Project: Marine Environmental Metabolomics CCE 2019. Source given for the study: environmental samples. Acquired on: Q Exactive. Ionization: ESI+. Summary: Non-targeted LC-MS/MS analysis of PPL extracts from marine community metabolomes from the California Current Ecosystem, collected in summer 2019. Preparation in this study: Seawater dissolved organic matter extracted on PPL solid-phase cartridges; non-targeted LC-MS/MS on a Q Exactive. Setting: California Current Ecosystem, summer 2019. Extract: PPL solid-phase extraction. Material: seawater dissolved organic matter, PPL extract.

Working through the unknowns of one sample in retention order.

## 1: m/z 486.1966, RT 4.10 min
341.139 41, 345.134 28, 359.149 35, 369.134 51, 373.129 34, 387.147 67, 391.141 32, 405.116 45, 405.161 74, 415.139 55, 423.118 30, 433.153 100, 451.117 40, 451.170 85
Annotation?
Likely formula C22H28O11 ([M+NH4]+, ion C22H32NO11+).

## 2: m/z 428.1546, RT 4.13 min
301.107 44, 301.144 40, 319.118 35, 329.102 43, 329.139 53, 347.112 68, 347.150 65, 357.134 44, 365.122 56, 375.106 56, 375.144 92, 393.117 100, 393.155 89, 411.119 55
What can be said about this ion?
Likely formula C19H22O10 ([M+NH4]+, ion C19H26NO10+).

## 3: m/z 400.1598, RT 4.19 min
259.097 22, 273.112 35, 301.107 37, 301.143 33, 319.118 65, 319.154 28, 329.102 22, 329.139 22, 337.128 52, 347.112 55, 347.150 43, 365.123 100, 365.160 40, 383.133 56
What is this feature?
Likely formula C18H22O9 ([M+NH4]+, ion C18H26NO9+). (p = 0.99).
Peaks: 259.097 C15H15O4+ | 273.112 C16H17O4+ | 301.107 C17H17O5+ (CH9NO4 lost) | 319.118 C17H19O6+ (CH7NO3 lost) | 329.102 C18H17O6+ (H9NO3 lost) | 337.128 C17H21O7+ (CH5NO2 lost) | 383.133 C18H23O9+ (NH3 lost)

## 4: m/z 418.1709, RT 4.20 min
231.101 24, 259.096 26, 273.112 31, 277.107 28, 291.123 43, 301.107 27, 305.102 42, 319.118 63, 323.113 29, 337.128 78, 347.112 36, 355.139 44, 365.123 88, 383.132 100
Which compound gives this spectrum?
Likely formula C18H24O10 ([M+NH4]+, ion C18H28NO10+). (p = 0.93).
Peaks: 259.096 C15H15O4+ | 273.112 C16H17O4+ | 277.107 C15H17O5+ | 291.123 C16H19O5+ | 301.107 C17H17O5+ | 305.102 C16H17O6+ | 319.118 C17H19O6+ (CH9NO4 lost) | 323.113 C16H19O7+ (C2H9NO3 lost) | 347.112 C18H19O7+ (H9NO3 lost) | 355.139 C17H23O8+ (CH5NO2 lost) | 365.123 C18H21O8+ (2 H2O + NH3 lost)

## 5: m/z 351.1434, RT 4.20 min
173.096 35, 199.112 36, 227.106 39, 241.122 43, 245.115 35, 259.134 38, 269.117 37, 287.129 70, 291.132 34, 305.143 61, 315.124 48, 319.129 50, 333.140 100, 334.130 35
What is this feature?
Neutral losses: 2 H2O to 315.124, CH2O2 + H2O to 287.129.

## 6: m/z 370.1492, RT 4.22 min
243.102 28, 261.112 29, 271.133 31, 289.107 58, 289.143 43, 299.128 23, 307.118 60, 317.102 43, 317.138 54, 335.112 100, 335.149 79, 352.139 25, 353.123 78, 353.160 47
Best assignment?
The ion is C17H24NO8+. (p = 0.99).
Peaks: 243.102 C15H15O3+ | 261.112 C15H17O4+ | 289.107 C16H17O5+ (CH7NO3 lost) | 307.118 C16H19O6+ (CH5NO2 lost) | 352.139 C17H22NO7+ (H2O lost) | 353.123 C17H21O8+ (NH3 lost)

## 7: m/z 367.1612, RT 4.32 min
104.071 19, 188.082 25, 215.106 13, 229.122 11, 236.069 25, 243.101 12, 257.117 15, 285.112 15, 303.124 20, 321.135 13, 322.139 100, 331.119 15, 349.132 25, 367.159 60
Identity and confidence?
Fragments with one fitting formula: 104.071 C4H10NO2+. Ranked ion formulas (unconfirmed): C16H23N4O6+ (score 0.12, explains 72%).

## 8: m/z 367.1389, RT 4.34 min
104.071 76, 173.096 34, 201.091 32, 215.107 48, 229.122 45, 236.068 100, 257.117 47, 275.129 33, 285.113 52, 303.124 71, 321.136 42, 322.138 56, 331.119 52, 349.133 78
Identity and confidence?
Neutral losses: 2 H2O to 331.119, CH2O2 to 321.136, CH2O2 + H2O to 303.124. Fragments with one fitting formula: 104.071 C4H10NO2+.

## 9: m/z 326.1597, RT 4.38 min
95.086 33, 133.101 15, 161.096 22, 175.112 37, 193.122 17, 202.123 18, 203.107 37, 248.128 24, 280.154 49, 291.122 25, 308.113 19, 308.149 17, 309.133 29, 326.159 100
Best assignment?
Likely formula C16H23NO6 ([M+H]+, ion C16H24NO6+). (p = 0.88).
Peaks: 95.086 C7H11+ | 133.101 C10H13+ | 161.096 C11H13O+ | 175.112 C12H15O+ | 193.122 C12H17O2+ | 202.123 C13H16NO+ | 203.107 C13H15O2+ | 248.128 C14H18NO3+ (C2H6O3 lost) | 309.133 C16H21O6+ (NH3 lost) | 326.159 precursor

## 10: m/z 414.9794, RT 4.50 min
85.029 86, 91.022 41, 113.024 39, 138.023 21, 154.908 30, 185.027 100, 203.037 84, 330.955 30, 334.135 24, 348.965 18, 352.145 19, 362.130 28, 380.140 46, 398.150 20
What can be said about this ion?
Fragments with one fitting formula: 113.024 C5H5O3+, 85.029 C4H5O2+. Ranked ion formulas (unconfirmed): C15H11O10S2+ (score 0.28, explains 56%).

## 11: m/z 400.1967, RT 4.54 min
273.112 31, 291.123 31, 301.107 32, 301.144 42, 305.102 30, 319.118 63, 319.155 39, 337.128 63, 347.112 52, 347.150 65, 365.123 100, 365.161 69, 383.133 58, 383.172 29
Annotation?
Likely formula C19H26O8 ([M+NH4]+, ion C19H30NO8+). (p = 0.95).
Peaks: 273.112 C16H17O4+ | 291.123 C16H19O5+ | 301.107 C17H17O5+ (C2H13NO3 lost) | 301.144 C18H21O4+ (CH9NO4 lost) | 305.102 C16H17O6+ (C3H13NO2 lost) | 319.118 C17H19O6+ (C2H11NO2 lost) | 319.155 C18H23O5+ (CH7NO3 lost) | 337.128 C17H21O7+ (C2H9NO lost) | 347.150 C19H23O6+ (2 H2O + NH3 lost) | 365.161 C19H25O7+ (H2O + NH3 lost) | 383.172 C19H27O8+ (NH3 lost)

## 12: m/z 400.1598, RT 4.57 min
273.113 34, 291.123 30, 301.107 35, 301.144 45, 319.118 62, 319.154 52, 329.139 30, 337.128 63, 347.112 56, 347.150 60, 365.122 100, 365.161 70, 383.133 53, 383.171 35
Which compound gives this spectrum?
Likely formula C18H22O9 ([M+NH4]+, ion C18H26NO9+). (p = 0.98).
Peaks: 273.113 C16H17O4+ | 291.123 C16H19O5+ | 301.107 C17H17O5+ (CH9NO4 lost) | 319.118 C17H19O6+ (CH7NO3 lost) | 337.128 C17H21O7+ (CH5NO2 lost) | 347.112 C18H19O7+ (2 H2O + NH3 lost)

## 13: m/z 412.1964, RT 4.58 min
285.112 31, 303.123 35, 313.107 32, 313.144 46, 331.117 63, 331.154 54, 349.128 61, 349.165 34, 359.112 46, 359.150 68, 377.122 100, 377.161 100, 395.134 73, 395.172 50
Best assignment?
Likely formula C20H26O8 ([M+NH4]+, ion C20H30NO8+). (p = 0.96).
Peaks: 285.112 C17H17O4+ | 303.123 C17H19O5+ | 313.107 C18H17O5+ (C2H13NO3 lost) | 313.144 C19H21O4+ (CH9NO4 lost) | 331.117 C18H19O6+ (C2H11NO2 lost) | 331.154 C19H23O5+ (CH7NO3 lost) | 349.128 C18H21O7+ (C2H9NO lost) | 349.165 C19H25O6+ (CH5NO2 lost) | 359.150 C20H23O6+ (2 H2O + NH3 lost) | 377.161 C20H25O7+ (H2O + NH3 lost) | 395.172 C20H27O8+ (NH3 lost)

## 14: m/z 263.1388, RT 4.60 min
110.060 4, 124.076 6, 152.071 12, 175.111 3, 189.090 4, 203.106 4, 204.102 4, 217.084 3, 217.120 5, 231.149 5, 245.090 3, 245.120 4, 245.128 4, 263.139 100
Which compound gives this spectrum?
Tentative composition C14H19N2O3+. A better scan would help confirm this. (p = 0.83).
Peaks: 110.060 C6H8NO+ | 124.076 C7H10NO+ | 152.071 C8H10NO2+ | 204.102 C12H14NO2+ (C2H5NO lost) | 263.139 precursor
Possible structures for C14H18N2O3 [M+H]+ (probability): Reposal, CCC1(C2=CC3CCC(C2)C3)C(=O)NC(=O)NC1=O 0.12 | none of these 0.88

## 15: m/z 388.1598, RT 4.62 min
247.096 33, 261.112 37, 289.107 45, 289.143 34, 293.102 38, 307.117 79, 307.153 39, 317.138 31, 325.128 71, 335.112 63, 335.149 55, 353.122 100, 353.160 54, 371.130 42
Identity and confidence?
Likely formula C17H22O9 ([M+NH4]+, ion C17H26NO9+). Likely class: Prenol lipids. (p = 0.97).
Peaks: 247.096 C14H15O4+ | 261.112 C15H17O4+ | 289.107 C16H17O5+ (CH9NO4 lost) | 293.102 C15H17O6+ (C2H9NO3 lost) | 307.117 C16H19O6+ (CH7NO3 lost) | 325.128 C16H21O7+ (CH5NO2 lost)

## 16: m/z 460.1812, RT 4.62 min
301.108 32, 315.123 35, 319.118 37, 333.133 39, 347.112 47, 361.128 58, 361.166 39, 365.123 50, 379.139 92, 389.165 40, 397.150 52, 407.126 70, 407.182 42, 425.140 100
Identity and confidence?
Likely formula C20H26O11 ([M+NH4]+, ion C20H30NO11+). (p = 0.94).
Peaks: 301.108 C17H17O5+ | 315.123 C18H19O5+ | 319.118 C17H19O6+ | 333.133 C18H21O6+ | 347.112 C18H19O7+ | 361.128 C19H21O7+ (CH9NO4 lost) | 365.123 C18H21O8+ (C2H9NO3 lost) | 379.139 C19H23O8+ (CH7NO3 lost) | 397.150 C19H25O9+ (CH5NO2 lost)

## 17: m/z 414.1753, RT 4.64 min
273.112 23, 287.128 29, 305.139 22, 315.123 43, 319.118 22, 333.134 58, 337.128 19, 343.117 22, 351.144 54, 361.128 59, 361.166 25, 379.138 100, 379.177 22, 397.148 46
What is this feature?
Likely formula C19H24O9 ([M+NH4]+, ion C19H28NO9+). (p = 0.99).
Peaks: 273.112 C16H17O4+ | 287.128 C17H19O4+ | 305.139 C17H21O5+ | 315.123 C18H19O5+ (CH9NO4 lost) | 319.118 C17H19O6+ (C2H9NO3 lost) | 333.134 C18H21O6+ (CH7NO3 lost) | 337.128 C17H21O7+ (C2H7NO2 lost) | 343.117 C19H19O6+ (H9NO3 lost) | 351.144 C18H23O7+ (CH5NO2 lost) | 361.128 C19H21O7+ (2 H2O + NH3 lost)

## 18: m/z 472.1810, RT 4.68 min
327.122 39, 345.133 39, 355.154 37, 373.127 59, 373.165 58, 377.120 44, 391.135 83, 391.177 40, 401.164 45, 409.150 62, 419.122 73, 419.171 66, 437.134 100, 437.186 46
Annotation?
The ion is C21H30NO11+.

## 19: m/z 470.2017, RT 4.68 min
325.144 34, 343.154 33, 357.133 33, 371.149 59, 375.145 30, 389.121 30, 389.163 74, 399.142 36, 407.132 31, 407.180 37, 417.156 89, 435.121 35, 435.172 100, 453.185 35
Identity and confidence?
The ion is C22H32NO10+. (p = 0.99).
Peaks: 325.144 C20H21O4+ | 343.154 C20H23O5+ | 357.133 C20H21O6+ | 371.149 C21H23O6+ (CH9NO4 lost) | 375.145 C20H23O7+ (C2H9NO3 lost) | 407.180 C17H29NO10+• | 417.156 C22H25O8+ (2 H2O + NH3 lost)

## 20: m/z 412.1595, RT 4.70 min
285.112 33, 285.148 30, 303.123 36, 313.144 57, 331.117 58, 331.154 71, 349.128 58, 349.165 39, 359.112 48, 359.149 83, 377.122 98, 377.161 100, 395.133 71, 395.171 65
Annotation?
Likely formula C19H22O9 ([M+NH4]+, ion C19H26NO9+). (p = 0.90).
Peaks: 285.112 C17H17O4+ | 285.148 C18H21O3+ | 303.123 C17H19O5+ | 331.117 C18H19O6+ (CH7NO3 lost) | 349.128 C18H21O7+ (CH5NO2 lost) | 395.133 C19H23O9+ (NH3 lost)

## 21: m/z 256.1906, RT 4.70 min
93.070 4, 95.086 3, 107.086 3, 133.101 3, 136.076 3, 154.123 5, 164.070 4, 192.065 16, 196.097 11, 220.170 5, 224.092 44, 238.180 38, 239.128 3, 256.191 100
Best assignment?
Likely formula C14H25NO3 ([M+H]+, ion C14H26NO3+).

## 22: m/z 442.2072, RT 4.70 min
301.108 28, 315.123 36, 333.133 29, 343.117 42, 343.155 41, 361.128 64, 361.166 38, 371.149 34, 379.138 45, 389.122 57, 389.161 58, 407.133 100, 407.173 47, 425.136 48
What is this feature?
Likely formula C21H28O9 ([M+NH4]+, ion C21H32NO9+). (p = 0.92).
Peaks: 315.123 C18H19O5+ | 333.133 C18H21O6+ | 343.117 C19H19O6+ (C2H13NO3 lost) | 343.155 C20H23O5+ (CH9NO4 lost) | 361.128 C19H21O7+ (C2H11NO2 lost) | 361.166 C20H25O6+ (CH7NO3 lost) | 371.149 C21H23O6+ (H9NO3 lost) | 379.138 C19H23O8+ (C2H9NO lost) | 389.161 C21H25O7+ (2 H2O + NH3 lost) | 407.173 C21H27O8+ (H2O + NH3 lost)

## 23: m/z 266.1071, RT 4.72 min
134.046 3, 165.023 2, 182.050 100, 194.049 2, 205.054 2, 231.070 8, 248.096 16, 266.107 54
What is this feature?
Likely CSc1nc(NCC=C(C)CO)c2[nH]cnc2n1 (C11H15N5OS, [M+H]+). Likely class: Imidazopyrimidines. (p = 0.80).
Peaks: 182.050 C6H8N5S+ (piece *Nc1nc(SC)nc2nc[nH]c12) | 231.070 C11H11N4S+ (H2O + NH3 lost) | 266.107 precursor
Possible structures for C11H15N5OS [M+H]+ (probability): CSc1nc(NCC=C(C)CO)c2[nH]cnc2n1 0.80 | none of these 0.20

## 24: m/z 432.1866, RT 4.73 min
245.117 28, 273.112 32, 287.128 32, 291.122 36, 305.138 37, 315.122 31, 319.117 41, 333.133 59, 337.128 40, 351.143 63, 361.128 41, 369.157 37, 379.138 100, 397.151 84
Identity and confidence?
Likely formula C19H26O10 ([M+NH4]+, ion C19H30NO10+). (p = 0.93).
Peaks: 273.112 C16H17O4+ | 287.128 C17H19O4+ | 305.138 C17H21O5+ | 315.122 C18H19O5+ | 319.117 C17H19O6+ | 333.133 C18H21O6+ (CH9NO4 lost) | 337.128 C17H21O7+ (C2H9NO3 lost) | 369.157 C18H25O8+ (CH5NO2 lost) | 397.151 C19H25O9+ (H2O + NH3 lost)

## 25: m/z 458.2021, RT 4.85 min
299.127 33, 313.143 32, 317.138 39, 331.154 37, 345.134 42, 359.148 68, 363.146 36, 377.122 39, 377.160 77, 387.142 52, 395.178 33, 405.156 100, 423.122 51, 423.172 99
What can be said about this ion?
Likely formula C21H28O10 ([M+NH4]+, ion C21H32NO10+).

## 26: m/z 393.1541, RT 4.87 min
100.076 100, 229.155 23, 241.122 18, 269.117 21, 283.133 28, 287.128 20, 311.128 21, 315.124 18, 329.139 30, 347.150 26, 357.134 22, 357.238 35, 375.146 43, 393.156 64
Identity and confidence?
Tentative composition C20H25O8+. (p = 0.82).
Peaks: 241.122 C16H17O2+ | 269.117 C17H17O3+ | 283.133 C18H19O3+ | 287.128 C17H19O4+ | 311.128 C19H19O4+ (CH6O4 lost) | 315.124 C18H19O5+ (C2H6O3 lost) | 329.139 C19H21O5+ (CH2O2 + H2O lost) | 347.150 C19H23O6+ (CH2O2 lost) | 357.134 C20H21O6+ (2 H2O lost) | 375.146 C20H23O7+ (H2O lost) | 393.156 precursor
Possible structures for C20H24O8 [M+H]+ (probability): C=C1C(O)C2(O)OCC34C(CC5C(C)=CC(=O)C(O)C5(C)C23)OC(=O)C(O)C14 0.07 | CC1=CC(=O)C(O)C2(C)C1CC1OC(=O)C(C)C(CC(=O)O)C13COC(=O)C23 0.05 | none of these 0.88

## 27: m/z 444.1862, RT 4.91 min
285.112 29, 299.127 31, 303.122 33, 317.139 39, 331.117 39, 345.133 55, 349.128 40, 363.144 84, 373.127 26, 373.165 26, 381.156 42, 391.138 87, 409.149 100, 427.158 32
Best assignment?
Likely formula C20H26O10 ([M+NH4]+, ion C20H30NO10+).

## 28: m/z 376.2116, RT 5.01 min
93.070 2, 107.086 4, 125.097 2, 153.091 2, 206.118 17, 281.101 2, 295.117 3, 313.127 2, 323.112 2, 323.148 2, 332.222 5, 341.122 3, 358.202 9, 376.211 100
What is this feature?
Neutral losses: H2O to 358.202, CO2 to 332.222. Ranked ion formulas (unconfirmed): C21H30NO5+ (score 0.94, explains 59%). Top candidate: [M+H]+ of C21H29NO5. Under C21H30NO5+: fragment formulas: 358.202 C21H28NO4+, 332.222 C20H30NO3+, 206.118 C12H16NO2+, 153.091 C9H13O2+, 125.097 C8H13O+, 107.086 C8H11+, 93.070 C7H9+.

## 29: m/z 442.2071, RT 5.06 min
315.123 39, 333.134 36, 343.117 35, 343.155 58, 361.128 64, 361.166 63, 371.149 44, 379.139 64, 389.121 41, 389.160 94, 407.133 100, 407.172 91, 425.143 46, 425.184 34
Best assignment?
Likely formula C21H28O9 ([M+NH4]+, ion C21H32NO9+). (p = 0.92).
Peaks: 315.123 C18H19O5+ | 333.134 C18H21O6+ | 343.117 C19H19O6+ (C2H13NO3 lost) | 343.155 C20H23O5+ (CH9NO4 lost) | 361.166 C20H25O6+ (CH7NO3 lost) | 371.149 C21H23O6+ (H9NO3 lost) | 379.139 C19H23O8+ (C2H9NO lost) | 389.160 C21H25O7+ (2 H2O + NH3 lost) | 407.172 C21H27O8+ (H2O + NH3 lost)
